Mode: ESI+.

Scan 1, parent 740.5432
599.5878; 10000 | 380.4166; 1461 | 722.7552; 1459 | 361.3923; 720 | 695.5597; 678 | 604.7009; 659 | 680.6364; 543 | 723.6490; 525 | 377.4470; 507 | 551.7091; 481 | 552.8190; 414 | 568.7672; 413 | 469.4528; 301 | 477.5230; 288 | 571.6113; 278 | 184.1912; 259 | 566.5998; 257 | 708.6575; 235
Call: Best ion formula, uncertain: C38H79NO10P+. Estimated probability 0.66. Eluted at 2878 s.

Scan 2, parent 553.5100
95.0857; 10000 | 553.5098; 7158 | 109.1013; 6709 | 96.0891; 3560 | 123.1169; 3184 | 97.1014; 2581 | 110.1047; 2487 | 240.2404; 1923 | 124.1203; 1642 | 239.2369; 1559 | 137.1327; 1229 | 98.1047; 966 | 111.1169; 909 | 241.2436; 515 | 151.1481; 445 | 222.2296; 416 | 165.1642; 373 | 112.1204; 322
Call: Best ion formula, uncertain: C35H67O4+. Eluted at 2879 s.

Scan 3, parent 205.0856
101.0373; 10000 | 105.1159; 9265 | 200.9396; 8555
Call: Best ion formula, uncertain: C12H13O3+. Eluted at 2880 s.

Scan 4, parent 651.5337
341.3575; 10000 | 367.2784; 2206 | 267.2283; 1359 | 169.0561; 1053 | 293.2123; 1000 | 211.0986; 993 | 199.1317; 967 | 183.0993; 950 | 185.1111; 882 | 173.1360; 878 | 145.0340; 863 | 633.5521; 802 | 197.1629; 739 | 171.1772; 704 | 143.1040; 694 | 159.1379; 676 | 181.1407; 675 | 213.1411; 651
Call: Composition C43H71O4+; not identified further. This scan alone may not settle the call. Eluted at 2888 s.

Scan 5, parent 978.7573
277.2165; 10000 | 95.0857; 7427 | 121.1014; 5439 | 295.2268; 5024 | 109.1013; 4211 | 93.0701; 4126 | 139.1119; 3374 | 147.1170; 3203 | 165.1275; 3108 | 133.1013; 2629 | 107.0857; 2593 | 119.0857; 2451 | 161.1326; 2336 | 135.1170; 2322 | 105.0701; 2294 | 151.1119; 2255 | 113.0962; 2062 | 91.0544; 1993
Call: Likely formula C57H100O11 ([M+NH4]+, ion C57H104NO11+). Class: Glycerolipids. Estimated probability 0.76. Eluted at 2888 s.
Annotated peaks: m/z 91.0544 C7H7+ | m/z 93.0701 C7H9+ | m/z 95.0857 C7H11+ | m/z 105.0701 C8H9+ | m/z 107.0857 C8H11+ | m/z 109.1013 C8H13+ | m/z 113.0962 C7H13O+ | m/z 119.0857 C9H11+ | m/z 121.1014 C9H13+ | m/z 133.1013 C10H13+ | m/z 135.1170 C10H15+ | m/z 139.1119 C9H15O+ | m/z 147.1170 C11H15+ | m/z 151.1119 C10H15O+ | m/z 161.1326 C12H17+ | m/z 165.1275 C11H17O+ | m/z 277.2165 C18H29O2+ | m/z 295.2268 C18H31O3+

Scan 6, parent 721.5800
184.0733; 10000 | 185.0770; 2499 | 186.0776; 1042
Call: Likely formula C39H81N2O7P ([M+H]+, ion C39H82N2O7P+). Estimated probability 0.84. Eluted at 2895 s.
Annotated peaks: m/z 184.0733 C5H15NO4P+

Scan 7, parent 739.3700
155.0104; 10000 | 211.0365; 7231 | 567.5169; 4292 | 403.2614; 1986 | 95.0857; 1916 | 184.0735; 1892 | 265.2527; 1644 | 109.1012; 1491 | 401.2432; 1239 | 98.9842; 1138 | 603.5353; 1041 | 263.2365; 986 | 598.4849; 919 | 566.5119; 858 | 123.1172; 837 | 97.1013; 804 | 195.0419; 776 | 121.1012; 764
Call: Fragments with one fitting formula: 123.1172 C9H15+, 121.1012 C9H13+, 109.1012 C8H13+, 97.1013 C7H13+, 95.0857 C7H11+. No confident formula. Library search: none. Eluted at 2895 s.

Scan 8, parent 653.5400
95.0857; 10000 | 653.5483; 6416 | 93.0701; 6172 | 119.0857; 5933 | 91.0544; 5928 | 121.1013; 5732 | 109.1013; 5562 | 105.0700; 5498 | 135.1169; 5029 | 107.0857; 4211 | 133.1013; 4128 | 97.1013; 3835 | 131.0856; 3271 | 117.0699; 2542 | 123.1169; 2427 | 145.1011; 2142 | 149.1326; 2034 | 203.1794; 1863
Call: Fragments with one fitting formula: 149.1326 C11H17+, 145.1011 C11H13+, 135.1169 C10H15+, 133.1013 C10H13+, 131.0856 C10H11+, 123.1169 C9H15+, 121.1013 C9H13+, 119.0857 C9H11+, 117.0699 C9H9+, 109.1013 C8H13+, 107.0857 C8H11+, 105.0700 C8H9+, 97.1013 C7H13+, 95.0857 C7H11+, 93.0701 C7H9+, 91.0544 C7H7+. Possible markers: 91.0544 (benzyl or tropylium). No confident formula. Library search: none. Eluted at 2908 s.

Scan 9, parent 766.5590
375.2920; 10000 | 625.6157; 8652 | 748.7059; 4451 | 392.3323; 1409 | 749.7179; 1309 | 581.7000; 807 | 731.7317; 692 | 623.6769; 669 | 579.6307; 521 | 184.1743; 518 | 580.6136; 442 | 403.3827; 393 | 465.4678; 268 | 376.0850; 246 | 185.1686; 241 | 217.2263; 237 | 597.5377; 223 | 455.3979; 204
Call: Best ion formula, uncertain: C40H81NO10P+. Some main peaks are unassigned, so the spectrum may be mixed. Eluted at 2911 s.

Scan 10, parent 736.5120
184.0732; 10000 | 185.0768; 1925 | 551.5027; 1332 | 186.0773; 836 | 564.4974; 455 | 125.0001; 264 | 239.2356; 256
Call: Tentatively the lipid PC 30:1;O2 (C38H74NO10P, [M+H]+). Estimated probability 0.86. Eluted at 2912 s.
Annotated peaks: m/z 184.0732 C5H15NO4P+ | m/z 551.5027 C35H67O4+ | m/z 564.4974 C35H66NO4+

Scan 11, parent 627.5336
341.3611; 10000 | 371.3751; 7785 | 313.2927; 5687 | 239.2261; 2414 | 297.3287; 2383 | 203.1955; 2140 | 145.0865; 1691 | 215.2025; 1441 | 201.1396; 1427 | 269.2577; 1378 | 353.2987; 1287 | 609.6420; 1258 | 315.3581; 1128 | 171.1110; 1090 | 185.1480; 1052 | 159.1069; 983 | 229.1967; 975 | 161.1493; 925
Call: Composition C41H71O4+; not identified further. This scan alone may not settle the call. Eluted at 2914 s.

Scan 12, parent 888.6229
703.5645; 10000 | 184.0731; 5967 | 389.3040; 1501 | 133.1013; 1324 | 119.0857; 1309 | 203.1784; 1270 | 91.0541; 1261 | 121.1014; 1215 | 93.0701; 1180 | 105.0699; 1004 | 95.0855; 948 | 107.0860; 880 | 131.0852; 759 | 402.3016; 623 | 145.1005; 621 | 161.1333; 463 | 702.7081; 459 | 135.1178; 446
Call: Fragments with one fitting formula: 133.1013 C10H13+, 121.1014 C9H13+, 119.0857 C9H11+, 107.0860 C8H11+, 105.0699 C8H9+, 95.0855 C7H11+, 93.0701 C7H9+, 91.0541 C7H7+. No confident formula. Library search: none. Eluted at 2916 s.

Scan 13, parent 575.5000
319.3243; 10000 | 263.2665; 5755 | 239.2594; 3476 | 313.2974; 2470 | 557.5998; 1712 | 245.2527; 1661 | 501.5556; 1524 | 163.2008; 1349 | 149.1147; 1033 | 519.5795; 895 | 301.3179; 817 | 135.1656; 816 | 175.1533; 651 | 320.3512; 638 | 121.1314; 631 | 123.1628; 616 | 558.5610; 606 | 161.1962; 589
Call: Composition C37H67O4+; not identified further. This scan alone may not settle the call. Eluted at 2921 s.

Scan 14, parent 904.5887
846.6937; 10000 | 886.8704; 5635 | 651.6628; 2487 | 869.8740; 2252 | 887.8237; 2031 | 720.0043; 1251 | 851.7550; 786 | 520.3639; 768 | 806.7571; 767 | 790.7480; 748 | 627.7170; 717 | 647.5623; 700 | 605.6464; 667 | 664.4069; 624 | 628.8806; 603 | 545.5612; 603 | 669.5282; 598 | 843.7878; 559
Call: Best ion formula, uncertain: C47H87NO13P+. Some main peaks are unassigned, so the spectrum may be mixed. Eluted at 2923 s.

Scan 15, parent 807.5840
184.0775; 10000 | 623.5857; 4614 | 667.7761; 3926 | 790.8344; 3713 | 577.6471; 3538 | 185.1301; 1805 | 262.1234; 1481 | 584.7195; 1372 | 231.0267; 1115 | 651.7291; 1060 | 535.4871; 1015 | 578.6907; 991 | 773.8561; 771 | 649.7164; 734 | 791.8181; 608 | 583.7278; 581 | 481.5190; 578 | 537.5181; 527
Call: Tentatively the lipid PC 34:2;O2 (C42H80NO10P, [M+NH4]+). Estimated probability 0.58. Eluted at 2930 s.
Annotated peaks: m/z 185.1301 C9H17N2O2+ | m/z 262.1234 C18H16NO+

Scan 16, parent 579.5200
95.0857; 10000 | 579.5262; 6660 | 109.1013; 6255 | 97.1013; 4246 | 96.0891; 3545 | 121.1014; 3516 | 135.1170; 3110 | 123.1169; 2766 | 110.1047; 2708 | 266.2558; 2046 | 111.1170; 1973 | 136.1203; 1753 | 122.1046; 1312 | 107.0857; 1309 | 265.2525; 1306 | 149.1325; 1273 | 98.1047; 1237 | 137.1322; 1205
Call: Fragments with one fitting formula: 149.1325 C11H17+, 135.1170 C10H15+, 123.1169 C9H15+, 121.1014 C9H13+, 111.1170 C8H15+, 109.1013 C8H13+, 107.0857 C8H11+, 97.1013 C7H13+, 95.0857 C7H11+. No confident formula. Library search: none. Eluted at 2932 s.

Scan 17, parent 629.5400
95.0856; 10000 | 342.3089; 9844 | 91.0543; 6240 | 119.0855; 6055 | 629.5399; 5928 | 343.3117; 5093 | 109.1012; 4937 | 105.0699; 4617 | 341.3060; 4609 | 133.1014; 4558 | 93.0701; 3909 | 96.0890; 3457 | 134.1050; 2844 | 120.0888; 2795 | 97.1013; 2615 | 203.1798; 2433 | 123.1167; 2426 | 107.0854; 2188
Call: Fragments with one fitting formula: 133.1014 C10H13+, 123.1167 C9H15+, 119.0855 C9H11+, 109.1012 C8H13+, 107.0854 C8H11+, 105.0699 C8H9+, 97.1013 C7H13+, 95.0856 C7H11+, 93.0701 C7H9+, 91.0543 C7H7+. Possible markers: 91.0543 (benzyl or tropylium). No confident formula. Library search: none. Eluted at 2933 s.

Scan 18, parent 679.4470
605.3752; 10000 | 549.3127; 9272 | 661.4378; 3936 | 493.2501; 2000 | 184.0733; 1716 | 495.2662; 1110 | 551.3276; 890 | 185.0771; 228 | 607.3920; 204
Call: Losses from the precursor: H2O to 661.4378. Candidate ion formulas, none certain: C44H59N2O4+ (score 0.26, explains 97%). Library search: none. Eluted at 2941 s.

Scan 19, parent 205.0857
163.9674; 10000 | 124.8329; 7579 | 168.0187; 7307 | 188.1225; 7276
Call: Best ion formula, uncertain: C12H13O3+. Eluted at 2945 s.

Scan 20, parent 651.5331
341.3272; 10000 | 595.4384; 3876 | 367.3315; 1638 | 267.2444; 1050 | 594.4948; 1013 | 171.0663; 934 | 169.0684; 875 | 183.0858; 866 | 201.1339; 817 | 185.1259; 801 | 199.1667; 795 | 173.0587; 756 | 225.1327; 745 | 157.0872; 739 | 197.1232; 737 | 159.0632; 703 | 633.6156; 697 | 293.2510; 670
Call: Composition C43H71O4+; not identified further. This scan alone may not settle the call. Some main peaks are unassigned, so the spectrum may be mixed. Eluted at 2950 s.

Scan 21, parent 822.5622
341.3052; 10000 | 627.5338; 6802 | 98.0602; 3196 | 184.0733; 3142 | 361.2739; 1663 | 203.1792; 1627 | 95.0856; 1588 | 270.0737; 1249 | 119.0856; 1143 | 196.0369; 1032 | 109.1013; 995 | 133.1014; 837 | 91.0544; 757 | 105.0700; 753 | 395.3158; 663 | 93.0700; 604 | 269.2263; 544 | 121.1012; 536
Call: Likely the lipid PS O-40:6 (C46H80NO9P, [M+H]+). Estimated probability 0.81. Eluted at 2954 s.
Annotated peaks: m/z 91.0544 C7H7+ | m/z 93.0700 C7H9+ | m/z 95.0856 C7H11+ | m/z 98.0602 C5H8NO+ | m/z 105.0700 C8H9+ | m/z 109.1013 C8H13+ | m/z 119.0856 C9H11+ | m/z 121.1012 C9H13+ | m/z 133.1014 C10H13+ | m/z 184.0733 C5H15NO4P+ | m/z 196.0369 C5H11NO5P+ | m/z 203.1792 C15H23+ | m/z 269.2263 C20H29+ | m/z 270.0737 C8H17NO7P+ | m/z 341.3052 C21H41O3+ | m/z 361.2739 C23H37O3+ | m/z 395.3158 C24H43O4+ | m/z 627.5338 C41H71O4+

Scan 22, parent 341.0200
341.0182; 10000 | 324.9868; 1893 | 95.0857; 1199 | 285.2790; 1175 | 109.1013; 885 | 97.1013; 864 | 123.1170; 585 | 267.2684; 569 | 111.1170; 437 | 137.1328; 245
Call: Fragments with one fitting formula: 137.1328 C10H17+, 123.1170 C9H15+, 111.1170 C8H15+, 109.1013 C8H13+, 97.1013 C7H13+, 95.0857 C7H11+. No confident formula. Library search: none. Eluted at 2959 s.

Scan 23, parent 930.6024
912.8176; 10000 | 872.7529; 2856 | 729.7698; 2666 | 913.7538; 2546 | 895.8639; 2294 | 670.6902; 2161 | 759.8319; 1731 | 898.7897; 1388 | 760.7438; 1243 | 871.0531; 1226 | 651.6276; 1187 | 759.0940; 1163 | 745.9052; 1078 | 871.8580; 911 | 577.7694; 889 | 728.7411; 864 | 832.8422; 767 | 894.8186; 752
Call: Best ion formula, uncertain: C49H89NO13P+. Some main peaks are unassigned, so the spectrum may be mixed. Eluted at 2961 s.

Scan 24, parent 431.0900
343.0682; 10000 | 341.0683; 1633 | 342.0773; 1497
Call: Candidate ion formulas, none certain: C20H19N2O7S+ (score 0.10, explains 100%). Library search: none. Eluted at 2967 s.

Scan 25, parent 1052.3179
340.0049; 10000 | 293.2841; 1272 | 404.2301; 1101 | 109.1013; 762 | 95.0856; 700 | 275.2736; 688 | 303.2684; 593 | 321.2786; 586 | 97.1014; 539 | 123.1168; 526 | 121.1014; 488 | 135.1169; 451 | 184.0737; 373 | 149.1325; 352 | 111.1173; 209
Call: Fragments with one fitting formula: 123.1168 C9H15+, 109.1013 C8H13+, 97.1014 C7H13+, 95.0856 C7H11+. No confident formula. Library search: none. Eluted at 2982 s.

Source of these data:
Organism or sample type: Mus musculus; MERS coronavirus
Mass spectrometer: LTQ Orbitrap Velos
Time: day 2
Dose: 5x10^4 pfu
Material: lung
Treatment: icMERS-CoV MA1 infection, 5x10^4 pfu
Strain: C57BL/6J-hDPP4
Method: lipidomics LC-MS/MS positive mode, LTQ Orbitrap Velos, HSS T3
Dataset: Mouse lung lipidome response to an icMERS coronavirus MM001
